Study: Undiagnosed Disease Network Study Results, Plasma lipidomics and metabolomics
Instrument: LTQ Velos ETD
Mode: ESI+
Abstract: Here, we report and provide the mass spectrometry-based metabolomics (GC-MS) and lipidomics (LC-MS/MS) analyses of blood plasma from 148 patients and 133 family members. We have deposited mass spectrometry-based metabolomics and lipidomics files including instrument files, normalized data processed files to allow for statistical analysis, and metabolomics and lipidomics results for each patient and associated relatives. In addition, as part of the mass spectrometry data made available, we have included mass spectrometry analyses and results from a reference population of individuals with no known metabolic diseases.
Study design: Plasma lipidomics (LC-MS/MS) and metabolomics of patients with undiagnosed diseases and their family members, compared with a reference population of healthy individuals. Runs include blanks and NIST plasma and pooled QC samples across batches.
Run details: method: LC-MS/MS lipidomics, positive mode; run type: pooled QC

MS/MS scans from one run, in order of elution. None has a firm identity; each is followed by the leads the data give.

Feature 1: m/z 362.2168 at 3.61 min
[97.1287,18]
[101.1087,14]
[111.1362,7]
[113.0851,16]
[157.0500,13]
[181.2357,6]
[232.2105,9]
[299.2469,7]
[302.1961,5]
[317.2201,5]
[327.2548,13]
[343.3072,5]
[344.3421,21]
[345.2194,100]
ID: Composition C17H32NO7+; not identified further. A better scan would help confirm this. Much of the strong signal is not assigned to this ion.

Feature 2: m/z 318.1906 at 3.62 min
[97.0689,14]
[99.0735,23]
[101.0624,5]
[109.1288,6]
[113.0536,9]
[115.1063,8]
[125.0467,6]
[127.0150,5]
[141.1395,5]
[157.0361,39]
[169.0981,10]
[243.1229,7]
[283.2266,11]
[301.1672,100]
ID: Ion formula probably C15H28NO6+. A better scan would help confirm this.

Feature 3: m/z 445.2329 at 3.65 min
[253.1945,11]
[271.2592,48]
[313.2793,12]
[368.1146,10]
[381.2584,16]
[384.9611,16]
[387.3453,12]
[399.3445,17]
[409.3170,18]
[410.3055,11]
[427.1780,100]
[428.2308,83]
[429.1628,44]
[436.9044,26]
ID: Ion formula probably C24H33N2O6+. A better scan would help confirm this. Much of the strong signal is not assigned to this ion.

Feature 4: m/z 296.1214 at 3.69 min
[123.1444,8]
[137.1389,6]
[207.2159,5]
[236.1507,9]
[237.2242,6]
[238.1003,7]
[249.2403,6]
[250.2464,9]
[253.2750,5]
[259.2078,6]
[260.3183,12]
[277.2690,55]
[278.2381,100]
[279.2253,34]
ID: Ion formula probably C17H18N3S+.

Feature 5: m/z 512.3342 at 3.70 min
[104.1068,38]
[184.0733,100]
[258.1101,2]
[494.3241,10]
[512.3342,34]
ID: A weak lead: LPC 16:0;O, C24H50NO8P, [M+H]+.
Peak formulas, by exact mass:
- 104.1068: C5H14NO+
- 184.0733: C5H15NO4P+
- 494.3241: C24H49NO7P+ (H2O lost)
- 512.3342: precursor

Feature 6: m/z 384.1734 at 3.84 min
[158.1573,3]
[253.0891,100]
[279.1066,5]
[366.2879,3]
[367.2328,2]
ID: Ion formula probably C19H20F2N7+.
Peak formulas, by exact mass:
- 253.0891: C14H10FN4+ (C5H10FN3 lost)

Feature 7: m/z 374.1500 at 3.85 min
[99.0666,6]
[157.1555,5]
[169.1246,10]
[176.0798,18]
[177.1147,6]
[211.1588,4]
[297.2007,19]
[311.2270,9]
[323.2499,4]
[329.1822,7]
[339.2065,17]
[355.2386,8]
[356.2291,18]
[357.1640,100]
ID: Ion formula probably C19H21FN3O4+. A better scan would help confirm this.

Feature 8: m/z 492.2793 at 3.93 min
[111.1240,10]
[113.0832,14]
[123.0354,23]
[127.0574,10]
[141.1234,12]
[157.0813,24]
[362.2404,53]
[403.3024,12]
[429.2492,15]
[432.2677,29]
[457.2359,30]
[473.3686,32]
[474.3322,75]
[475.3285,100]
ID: Composition C23H42NO10+; not identified further. A better scan would help confirm this.

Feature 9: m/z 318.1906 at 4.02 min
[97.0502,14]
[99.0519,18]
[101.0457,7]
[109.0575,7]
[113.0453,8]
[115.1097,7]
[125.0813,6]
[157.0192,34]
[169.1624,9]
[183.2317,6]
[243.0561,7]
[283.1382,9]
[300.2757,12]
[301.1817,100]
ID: Ion formula probably C15H28NO6+. A better scan would help confirm this. Much of the strong signal is not assigned to this ion.

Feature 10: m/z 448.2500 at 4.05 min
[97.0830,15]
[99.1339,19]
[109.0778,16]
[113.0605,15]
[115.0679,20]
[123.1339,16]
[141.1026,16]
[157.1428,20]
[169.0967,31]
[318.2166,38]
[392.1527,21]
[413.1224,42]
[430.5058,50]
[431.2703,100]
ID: Small ions: 169.0967 C8H13N2O2+, 141.1026 C7H13N2O+.

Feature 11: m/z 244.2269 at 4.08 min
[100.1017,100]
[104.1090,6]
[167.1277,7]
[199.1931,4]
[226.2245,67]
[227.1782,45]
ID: Ion formula probably C14H30NO2+.

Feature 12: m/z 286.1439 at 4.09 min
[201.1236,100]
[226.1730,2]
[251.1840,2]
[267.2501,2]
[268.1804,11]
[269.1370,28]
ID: Ion formula probably C17H20NO3+. A better scan would help confirm this. Much of the strong signal is not assigned to this ion.

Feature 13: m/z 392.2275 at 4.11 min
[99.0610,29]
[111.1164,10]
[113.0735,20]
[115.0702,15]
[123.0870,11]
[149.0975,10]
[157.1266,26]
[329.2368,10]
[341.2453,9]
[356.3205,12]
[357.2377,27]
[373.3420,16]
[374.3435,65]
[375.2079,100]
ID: Ion formula probably C18H34NO8+. A better scan would help confirm this. Much of the strong signal is not assigned to this ion.

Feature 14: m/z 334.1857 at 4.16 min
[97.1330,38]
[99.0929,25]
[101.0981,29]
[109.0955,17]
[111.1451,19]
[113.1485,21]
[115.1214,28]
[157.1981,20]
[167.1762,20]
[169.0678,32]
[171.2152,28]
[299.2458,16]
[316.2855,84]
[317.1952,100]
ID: Composition C15H28NO7+; not identified further. A better scan would help confirm this. Much of the strong signal is not assigned to this ion.

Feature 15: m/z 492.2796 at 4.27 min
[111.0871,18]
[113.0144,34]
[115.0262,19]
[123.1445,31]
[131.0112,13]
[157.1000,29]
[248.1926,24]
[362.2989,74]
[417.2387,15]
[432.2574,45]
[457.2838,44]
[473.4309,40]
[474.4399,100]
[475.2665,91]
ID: Composition C23H42NO10+; not identified further. A better scan would help confirm this. Much of the strong signal is not assigned to this ion.
